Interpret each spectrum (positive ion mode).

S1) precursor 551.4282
311.2999   58
201.1678   58
175.1473   100
159.1181   79 [C12H15+]
145.1008   74 [C11H13+]
143.0853   94 [C11H11+]
135.1192   53
131.0839   46
119.0861   81 [C9H11+]
95.0848   54 [C7H11+]
Best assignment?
Best ion formula, uncertain: C40H55O+. This scan alone may not settle the call. Estimated probability 0.70. Retention time: 7.5 min.

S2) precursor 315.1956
315.1953   100 [precursor]
313.2345   10
269.1949   5
209.1336   7 [C16H17+]
188.1135   12
187.1127   77 [C13H15O+]
185.1325   5 [C14H17+]
173.0960   5 [C12H13O+]
171.0823   22
147.0808   8 [C10H11O+]
Best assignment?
Tentatively CC(C)c1ccc2c(c1)C(=O)CC1C(C)(C(=O)O)CCCC21C (C20H26O3, [M+H]+). Class: Prenol lipids. Estimated probability 0.63. Retention time: 4.2 min.
Ranked candidates for C20H26O3 [M+H]+: CC(C)c1ccc2c(c1)C(=O)CC1C(C)(C(=O)O)CCCC21C, p=0.63 | CC(C)c1ccc2c(c1)C(=O)CC1C(C)(C)CCCC21C(=O)O, p=0.06 | CC(C)c1ccc2c(c1)C(=O)CC1C(C)(OC=O)CCCC21C, p=0.05 | CC(C)c1ccc2c(c1)CC(=O)C1C(C)(C(=O)O)CCCC21C, p=0.04 | CC(C)c1ccc2c(c1)C(=O)CC1(C)C(C(=O)O)CCCC21C, p=0.04 | not listed, p=0.18

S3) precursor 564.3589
564.3602   32 [precursor]
547.3316   69 [C24H51O13+ loss of NH3]
371.2357   19
331.2213   16
221.1375   13
177.1120   60 [C8H17O4+]
175.0994   13 [C11H13NO+•]
134.0904   18
133.0868   100 [C6H13O3+]
89.0607   51 [C4H9O2+]
Best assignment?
Likely dodecaethylene glycol, OCCOCCOCCOCCOCCOCCOCCOCCOCCOCCOCCOCCO (C24H50O13, [M+NH4]+). Class: Organooxygen compounds. Estimated probability 0.83. Retention time: 1.7 min.
Ranked candidates for C24H50O13 [M+NH4]+: dodecaethylene glycol, OCCOCCOCCOCCOCCOCCOCCOCCOCCOCCOCCOCCO, p=0.83 | OCCOCCOCCOCCOCCOCCCCOCCOCCOCCOCCOCCOO, p=0.04 | COC(COCCOCCOCCOCCOCCOCCOCCOCCOCCOCCO)OC, p=0.03 | not listed, p=0.10

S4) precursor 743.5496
743.5521   18 [precursor]
329.3014   18
285.2783   21 [C18H37O2+]
241.2536   10 [C16H33O+]
221.1390   24 [C10H21O5+]
177.1114   41
133.0865   69 [C6H13O3+]
117.0914   14 [C6H13O2+]
89.0604   100 [C4H9O2+]
85.1010   18 [C6H13+]
What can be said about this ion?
[M+H]+ of C38H78O13; a weak lead is CCCCCCCCCCCCCCOCCOCCOCCOCCOCCOCCOCCOCCOCCOCCOCCOCCO or something close to it. Class: Organooxygen compounds. Estimated probability 0.50. Retention time: 5.1 min.
Ranked candidates for C38H78O13 [M+H]+: CCCCCCCCCCCCCCOCCOCCOCCOCCOCCOCCOCCOCCOCCOCCOCCOCCO, p=0.27 | not listed, p=0.73

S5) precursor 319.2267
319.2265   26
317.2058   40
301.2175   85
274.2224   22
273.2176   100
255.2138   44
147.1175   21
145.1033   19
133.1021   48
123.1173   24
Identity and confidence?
The ion is C20H31O3+. Retention time: 3.3 min.

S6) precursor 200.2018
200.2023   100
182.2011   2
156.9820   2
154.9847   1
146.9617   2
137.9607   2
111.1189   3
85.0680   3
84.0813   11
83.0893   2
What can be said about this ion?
Best ion formula, uncertain: C12H26NO+. Retention time: 5.2 min.

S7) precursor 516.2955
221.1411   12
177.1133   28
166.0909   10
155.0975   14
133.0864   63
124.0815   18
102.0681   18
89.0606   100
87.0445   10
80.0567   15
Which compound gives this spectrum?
Small ions: 89.0606 C4H9O2+, 87.0445 C4H7O2+. Commonly read as 89.0606 (polyethylene glycol unit), though other structures fit. Formula: undetermined. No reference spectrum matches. Retention time: 2.6 min.

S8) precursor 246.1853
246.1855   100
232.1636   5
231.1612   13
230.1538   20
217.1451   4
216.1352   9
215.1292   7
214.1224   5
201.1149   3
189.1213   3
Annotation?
Best ion formula, uncertain: C16H24NO+. This scan alone may not settle the call. Retention time: 5.3 min.

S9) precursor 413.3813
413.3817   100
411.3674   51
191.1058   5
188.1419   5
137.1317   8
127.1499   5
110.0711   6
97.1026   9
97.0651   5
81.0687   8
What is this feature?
Small ions: 110.0711 C5H8N3+. Formula: undetermined. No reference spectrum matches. Retention time: 8.5 min.

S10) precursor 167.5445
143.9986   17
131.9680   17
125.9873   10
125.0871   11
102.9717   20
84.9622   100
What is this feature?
Reads as inorganic or metal-containing ion. Estimated probability 0.80. Retention time: 1.0 min.

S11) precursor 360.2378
360.2399   26 [precursor]
283.0295   9
259.1079   11
227.2039   9
185.1127   9
169.0915   10
147.1242   11
95.0466   10
87.0448   100 [C4H7O2+]
77.0393   9 [C6H5+]
Identity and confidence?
Best ion formula, uncertain: C18H34NO6+. Estimated probability 0.59. Retention time: 2.8 min.

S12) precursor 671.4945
301.2740   19 [C18H37O3+]
257.2510   15
221.1383   14 [C10H21O5+]
213.2231   11 [C14H29O+]
177.1135   60 [C8H17O4+]
169.1969   14
133.0865   75 [C6H13O3+]
117.0918   15 [C6H13O2+]
89.0605   100 [C4H9O2+]
85.1019   20 [C6H13+]
Which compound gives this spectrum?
Ion C34H71O12+, likely [M+H]+ of C34H70O12; structure open. Estimated probability 0.77. Retention time: 4.5 min.
Ranked candidates for C34H70O12 [M+H]+: CCCCCCCCCCCCOCCOCCOCCOCCOCCOCCOCCOCCOCCOCCOCCO, p=0.40 | not listed, p=0.60

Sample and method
Organism or sample type: Homo sapiens
Instrument: maXis
Extract: 90% ethanol
Material: feces (swab extract)
Data set: AMG 500 09202016
Tags: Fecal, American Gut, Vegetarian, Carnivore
